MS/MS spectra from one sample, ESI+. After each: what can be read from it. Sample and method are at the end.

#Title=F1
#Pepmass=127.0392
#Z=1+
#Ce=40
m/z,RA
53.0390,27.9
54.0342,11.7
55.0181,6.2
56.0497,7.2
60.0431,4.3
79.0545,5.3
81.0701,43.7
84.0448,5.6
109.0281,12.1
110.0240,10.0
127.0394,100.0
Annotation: Ion formula C6H7O3+; adduct and structure open. RT 16.3 min.

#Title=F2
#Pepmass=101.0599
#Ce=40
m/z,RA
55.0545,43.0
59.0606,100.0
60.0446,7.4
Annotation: Ion formula C5H9O2+; adduct and structure open. Much of the strong signal is not assigned to this ion. The spectrum may be mixed. RT 16.3 min.

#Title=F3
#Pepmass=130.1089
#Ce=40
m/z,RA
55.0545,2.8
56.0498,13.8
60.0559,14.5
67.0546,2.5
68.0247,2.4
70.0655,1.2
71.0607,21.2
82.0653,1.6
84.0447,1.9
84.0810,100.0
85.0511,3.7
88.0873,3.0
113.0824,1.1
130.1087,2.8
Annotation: Ion C4H12N5+, likely [M+H]+ of C4H11N5; structure open. Much of the strong signal is not assigned to this ion. The spectrum may be mixed. RT 16.3 min.

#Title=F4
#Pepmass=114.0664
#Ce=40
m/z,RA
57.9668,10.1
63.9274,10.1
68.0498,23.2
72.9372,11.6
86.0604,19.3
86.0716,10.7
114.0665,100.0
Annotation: Ion C4H8N3O+, likely [M+H]+ of C4H7N3O; structure open. RT 16.3 min.

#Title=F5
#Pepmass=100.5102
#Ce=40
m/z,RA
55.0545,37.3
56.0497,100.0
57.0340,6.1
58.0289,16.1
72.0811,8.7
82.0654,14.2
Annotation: No confident match or formula. The spectrum may be mixed. RT 16.4 min.

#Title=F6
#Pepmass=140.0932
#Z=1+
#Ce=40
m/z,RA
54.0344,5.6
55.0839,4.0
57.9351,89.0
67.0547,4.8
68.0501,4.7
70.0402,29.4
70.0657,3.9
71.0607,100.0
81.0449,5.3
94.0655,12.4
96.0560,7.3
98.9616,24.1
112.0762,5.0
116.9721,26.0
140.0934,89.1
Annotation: Ion C5H10N5+, likely [M+H]+ of C5H9N5; structure open. The spectrum may be mixed. RT 16.4 min.

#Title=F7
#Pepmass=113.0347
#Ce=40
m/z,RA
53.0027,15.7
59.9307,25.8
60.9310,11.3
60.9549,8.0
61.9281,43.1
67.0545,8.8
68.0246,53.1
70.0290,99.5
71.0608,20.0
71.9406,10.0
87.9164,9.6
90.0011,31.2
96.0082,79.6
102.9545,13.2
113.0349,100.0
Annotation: Tentatively Uracil, O=c1cc[nH]c(=O)[nH]1 (C4H4N2O2, [M+H]+). RT 16.4 min.

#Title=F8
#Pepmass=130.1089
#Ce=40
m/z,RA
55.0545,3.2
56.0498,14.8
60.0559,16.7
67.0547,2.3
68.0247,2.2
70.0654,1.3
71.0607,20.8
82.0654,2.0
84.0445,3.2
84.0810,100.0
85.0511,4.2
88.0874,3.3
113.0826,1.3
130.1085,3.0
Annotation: Ion C4H12N5+, likely [M+H]+ of C4H11N5; structure open. Much of the strong signal is not assigned to this ion. The spectrum may be mixed. RT 16.5 min.

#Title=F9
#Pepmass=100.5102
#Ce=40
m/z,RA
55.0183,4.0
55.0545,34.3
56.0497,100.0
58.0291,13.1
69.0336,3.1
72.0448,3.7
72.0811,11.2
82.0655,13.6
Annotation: Unknown. The spectrum may be mixed. RT 16.5 min.

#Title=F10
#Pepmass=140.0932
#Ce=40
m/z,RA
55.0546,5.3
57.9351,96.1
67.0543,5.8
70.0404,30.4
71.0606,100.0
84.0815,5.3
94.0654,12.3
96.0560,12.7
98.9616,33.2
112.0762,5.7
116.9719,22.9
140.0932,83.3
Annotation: Ion C5H10N5+, likely [M+H]+ of C5H9N5; structure open. The spectrum may be mixed. RT 16.5 min.

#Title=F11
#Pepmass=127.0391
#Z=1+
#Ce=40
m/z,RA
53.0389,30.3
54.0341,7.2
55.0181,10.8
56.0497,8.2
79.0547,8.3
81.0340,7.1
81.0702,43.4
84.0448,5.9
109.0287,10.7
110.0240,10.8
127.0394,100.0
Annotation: Ion formula C6H7O3+; adduct and structure open. RT 16.5 min.

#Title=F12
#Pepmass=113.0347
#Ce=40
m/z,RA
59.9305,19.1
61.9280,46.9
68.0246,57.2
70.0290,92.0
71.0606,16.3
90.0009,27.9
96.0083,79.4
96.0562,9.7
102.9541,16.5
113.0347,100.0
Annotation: Tentatively Uracil, O=c1cc[nH]c(=O)[nH]1 (C4H4N2O2, [M+H]+). RT 16.6 min.

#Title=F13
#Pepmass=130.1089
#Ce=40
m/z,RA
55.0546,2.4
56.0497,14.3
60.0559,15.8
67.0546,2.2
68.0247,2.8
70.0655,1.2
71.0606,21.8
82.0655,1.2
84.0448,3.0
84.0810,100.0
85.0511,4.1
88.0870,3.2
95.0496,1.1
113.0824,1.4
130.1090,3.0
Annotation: Ion C4H12N5+, likely [M+H]+ of C4H11N5; structure open. Much of the strong signal is not assigned to this ion. The spectrum may be mixed. RT 16.6 min.

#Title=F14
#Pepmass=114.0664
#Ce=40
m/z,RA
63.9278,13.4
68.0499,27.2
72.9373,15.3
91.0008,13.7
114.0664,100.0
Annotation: Ion formula C4H8N3O+; adduct and structure open. RT 16.6 min.

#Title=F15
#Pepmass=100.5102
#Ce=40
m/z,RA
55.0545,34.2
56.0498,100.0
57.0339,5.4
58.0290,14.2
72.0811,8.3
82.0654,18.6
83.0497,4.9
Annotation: Not annotated. The spectrum may be mixed. RT 16.6 min.

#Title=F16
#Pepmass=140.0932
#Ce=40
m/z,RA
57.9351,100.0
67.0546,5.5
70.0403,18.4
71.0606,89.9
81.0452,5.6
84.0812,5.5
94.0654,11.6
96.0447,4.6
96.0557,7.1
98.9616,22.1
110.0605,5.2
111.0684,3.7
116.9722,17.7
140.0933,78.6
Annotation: Ion C5H10N5+, likely [M+H]+ of C5H9N5; structure open. The spectrum may be mixed. RT 16.6 min.

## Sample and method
Source: Homo sapiens
Mass spectrometer: Thermo Fusion Tribrid Orbitrap
Material: feces
Extract: 80% methanol with 0.1% formic acid
Run details: chromatography: Reversed phase; BEH C18 column (2.1 × 100 mm, 1.7 µm particle size; ); treatment: defined diet
Study: Global profiling for human feces
